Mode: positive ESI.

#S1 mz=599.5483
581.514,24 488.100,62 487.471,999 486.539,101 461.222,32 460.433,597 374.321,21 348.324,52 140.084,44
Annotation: Likely formula C35H66N8 ([M+H]+, ion C35H67N8+). This scan alone may not settle the call. Confidence 0.82. Observed at 14.4 min.
Possible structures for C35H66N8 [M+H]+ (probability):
CC(C)(C)CC(C)(C)Nc1nc2nc(n1)N(C1CC(C)(C)NC(C)(C)C1)CCCCCCN2C1CC(C)(C)NC(C)(C)C1, p=20%
Cc1nc(NC2CCCCC2)nc(N(CCCCCCN(C)C2CC(C)(C)NC(C)(C)C2)C2CC(C)(C)NC(C)(C)C2)n1, p=5%
other, p=75%

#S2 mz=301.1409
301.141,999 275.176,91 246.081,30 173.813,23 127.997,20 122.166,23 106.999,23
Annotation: Ion formula probably C16H22NaO4+. Observed at 14.8 min.

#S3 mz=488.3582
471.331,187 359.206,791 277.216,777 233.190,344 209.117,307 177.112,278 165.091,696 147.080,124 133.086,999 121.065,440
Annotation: Fragments: 359.206 C18H31O7+, 165.091 C10H13O2+, 121.065 C8H9O+. [M+NH4]+ of C26H46O7, probably CC(C)(C)CC(C)(C)c1ccc(OCCOCCOCCOCCOCCOCCO)cc1. Class: Benzene and substituted derivatives. Confidence 0.73. Observed at 14.9 min.
Possible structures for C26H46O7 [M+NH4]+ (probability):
CC(C)(C)CC(C)(C)c1ccc(OCCOCCOCCOCCOCCOCCO)cc1, p=73%
other, p=27%

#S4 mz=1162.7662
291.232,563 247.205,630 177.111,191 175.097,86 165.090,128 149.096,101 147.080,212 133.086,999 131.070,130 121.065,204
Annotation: Fragments: 247.205 C17H27O+, 133.086 C6H13O3+. [M+NH4]+ of C57H108O22, probably CCCCCCCCCc1ccc(OCCOCCOCCOCCOCCOCCOCCOCCOCCOCCOCCOCCOCCOCCOCCOCCOCCOCCOCCOCCOCCO)cc1. Confidence 0.73. Observed at 14.6 min.
Possible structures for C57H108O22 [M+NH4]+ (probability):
CCCCCCCCCc1ccc(OCCOCCOCCOCCOCCOCCOCCOCCOCCOCCOCCOCCOCCOCCOCCOCCOCCOCCOCCOCCOCCO)cc1, p=73%
other, p=27%

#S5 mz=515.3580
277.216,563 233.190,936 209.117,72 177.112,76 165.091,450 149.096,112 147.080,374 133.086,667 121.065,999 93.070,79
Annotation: Tentatively CC(C)(C)CC(C)(C)c1ccc(OCCOCCOCCOCCOCCOCCOCCO)cc1 (C28H50O8, [M+H]+). Class: Benzene and substituted derivatives. Confidence 0.67. Observed at 14.7 min.
Possible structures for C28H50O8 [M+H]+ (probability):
CC(C)(C)CC(C)(C)c1ccc(OCCOCCOCCOCCOCCOCCOCCO)cc1, p=67%
CCCCCCCCc1ccc(OCCOCCOCCOCCOCCOCCOCCO)cc1, p=3%
other, p=30%

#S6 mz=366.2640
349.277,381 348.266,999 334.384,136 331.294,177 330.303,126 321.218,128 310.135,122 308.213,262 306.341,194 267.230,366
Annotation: Ion formula probably C21H36NO4+. Some main peaks are unassigned, so the spectrum may be mixed. Observed at 14.7 min.

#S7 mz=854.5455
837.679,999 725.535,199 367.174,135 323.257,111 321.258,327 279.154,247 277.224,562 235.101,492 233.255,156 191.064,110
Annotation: Ion formula C42H80NO16+; adduct and structure open. This scan alone may not settle the call. Observed at 14.7 min.

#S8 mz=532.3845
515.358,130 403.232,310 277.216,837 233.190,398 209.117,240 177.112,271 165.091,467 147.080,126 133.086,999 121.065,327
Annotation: [M+NH4]+ of C28H50O8, probably CC(C)(C)CC(C)(C)c1ccc(OCCOCCOCCOCCOCCOCCOCCO)cc1. Class: Benzene and substituted derivatives. Confidence 0.74. Observed at 14.5 min.
Possible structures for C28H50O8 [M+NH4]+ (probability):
CC(C)(C)CC(C)(C)c1ccc(OCCOCCOCCOCCOCCOCCOCCO)cc1, p=74%
other, p=26%

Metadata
Source: Homo sapiens
Acquired on: LTQ Orbitrap Velos
Material: primary human airway epithelial cells
Time: 0 h
Method: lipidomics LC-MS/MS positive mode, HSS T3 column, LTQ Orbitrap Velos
Treatment: icMERS-CoV infection
Project: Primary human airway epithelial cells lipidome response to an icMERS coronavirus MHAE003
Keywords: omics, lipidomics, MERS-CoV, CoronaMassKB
